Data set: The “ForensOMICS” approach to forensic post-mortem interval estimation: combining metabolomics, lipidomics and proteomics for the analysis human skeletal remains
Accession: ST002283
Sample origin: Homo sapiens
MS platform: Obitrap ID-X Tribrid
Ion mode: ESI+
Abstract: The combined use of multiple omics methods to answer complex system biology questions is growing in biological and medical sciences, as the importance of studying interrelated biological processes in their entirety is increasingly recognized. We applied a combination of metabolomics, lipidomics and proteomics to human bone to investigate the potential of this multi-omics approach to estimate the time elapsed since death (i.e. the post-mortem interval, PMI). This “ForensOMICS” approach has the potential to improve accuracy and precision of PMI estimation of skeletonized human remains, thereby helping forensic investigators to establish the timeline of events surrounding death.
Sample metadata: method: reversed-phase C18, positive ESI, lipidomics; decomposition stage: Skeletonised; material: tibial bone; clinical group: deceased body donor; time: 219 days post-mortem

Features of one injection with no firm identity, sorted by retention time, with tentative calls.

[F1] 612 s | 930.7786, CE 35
631.4946 100 C39H67O6+
293.2117 47 C18H29O3+
603.5356 34 C39H71O4+
588.4517 16
328.3175 14
553.0275 14
636.9179 14
876.7222 13 C57H96O6+•
551.9782 12
212.1580 10
183.7881 10
144.9109 9
109.1011 8 C8H13+
119.0860 8 C9H11+
97.1013 7 C7H13+
112.0127 7
Best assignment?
Ion C57H104NO8+, likely [M+NH4]+ of C57H100O8; structure open. Likely class: Glycerolipids. (p = 0.91)

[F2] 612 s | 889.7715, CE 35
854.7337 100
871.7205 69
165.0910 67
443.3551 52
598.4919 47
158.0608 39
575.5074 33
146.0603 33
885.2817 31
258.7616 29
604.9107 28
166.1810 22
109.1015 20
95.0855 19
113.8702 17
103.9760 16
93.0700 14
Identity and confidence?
Ion formula probably C55H102NO7+. What was isolated is the M+1 isotope of that ion. (p = 0.77)

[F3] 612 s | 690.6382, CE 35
690.6377 100 C42H85NNaO4+ (precursor)
89.0596 14
133.0859 11
177.1122 4
87.0440 3 C4H7O2+
85.1010 3 C6H13+
134.0893 2
221.1387 2
117.0910 1 C6H13O2+
131.0704 1 C6H11O3+
132.1665 1
353.7883 1
97.1007 1 C7H13+
516.5220 1
601.4494 1
226.2559 1
118.9059 1
126.1176 1
309.8051 1
Which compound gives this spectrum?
Likely the lipid Cer 42:0;O3 (C42H85NO4, [M+Na]+). This ion alone may not settle the call. (p = 0.86) The spectrum may be mixed.

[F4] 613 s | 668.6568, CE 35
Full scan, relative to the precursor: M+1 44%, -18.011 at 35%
650.6458 100 C42H84NO3+
282.2797 33 C18H36NO+
668.6562 32 C42H86NO4+ (precursor)
264.2691 27 C18H34N+
300.2903 21 C18H38NO2+
632.6338 16 C42H82NO2+
368.3903 10 C24H50NO+
318.3010 9 C18H40NO3+
265.2724 8
265.2533 6 C18H33O+
252.2693 4 C17H34N+
89.0598 4
270.2798 4
95.0855 4
81.0699 3
133.0861 3
266.2755 2
109.1011 2
What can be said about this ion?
Likely the lipid Cer 42:0;O3 (C42H85NO4, [M+H]+). (p = 0.72)

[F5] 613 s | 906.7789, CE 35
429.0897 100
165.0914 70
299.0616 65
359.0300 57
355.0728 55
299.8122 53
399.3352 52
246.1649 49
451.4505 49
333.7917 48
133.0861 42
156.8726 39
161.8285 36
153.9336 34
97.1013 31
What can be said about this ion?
Ion formula probably C55H104NO8+. A better scan would help confirm this. The spectrum may be mixed.

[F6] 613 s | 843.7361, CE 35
184.0736 100 C5H15NO4P+
559.5215 19 C34H72O3P+
133.0861 14
89.0597 14
124.9998 8 C2H6O4P+
546.3964 6
117.0908 6 C6H13O2+
177.1121 6
223.2434 5
165.0919 5 C10H13O2+
158.0603 5 C10H8NO+
589.4496 5
253.7137 5
794.2766 5
521.0253 5
834.5389 4
567.8651 4
320.3016 4
348.3805 4
390.4715 4
197.1464 4
148.1166 4
111.8640 4
153.8743 3
95.0860 3
98.1204 3
90.1221 2
Identity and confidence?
[M+H]+ of SM 44:1;O2, C49H99N2O6P. A better scan would help confirm this. (p = 0.92) The spectrum may be mixed.

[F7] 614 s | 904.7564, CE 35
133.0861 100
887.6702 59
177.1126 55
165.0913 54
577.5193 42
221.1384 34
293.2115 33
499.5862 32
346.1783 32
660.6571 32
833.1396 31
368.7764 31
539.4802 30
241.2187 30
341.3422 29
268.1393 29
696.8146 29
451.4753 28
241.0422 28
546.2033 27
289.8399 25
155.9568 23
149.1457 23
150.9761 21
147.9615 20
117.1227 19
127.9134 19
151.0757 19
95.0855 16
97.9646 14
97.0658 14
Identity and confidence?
Fragments with one fitting formula: 165.0913 C10H13O2+, 151.0757 C9H11O2+, 95.0855 C7H11+. Formula: undetermined. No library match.

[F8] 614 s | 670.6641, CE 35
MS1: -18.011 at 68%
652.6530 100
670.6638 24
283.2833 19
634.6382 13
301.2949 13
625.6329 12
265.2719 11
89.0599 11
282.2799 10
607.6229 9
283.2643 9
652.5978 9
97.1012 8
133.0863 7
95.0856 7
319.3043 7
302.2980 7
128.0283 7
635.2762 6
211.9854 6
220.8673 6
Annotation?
Ion formula probably C42H86NO4+. What was isolated is the M+2 isotope of that ion.
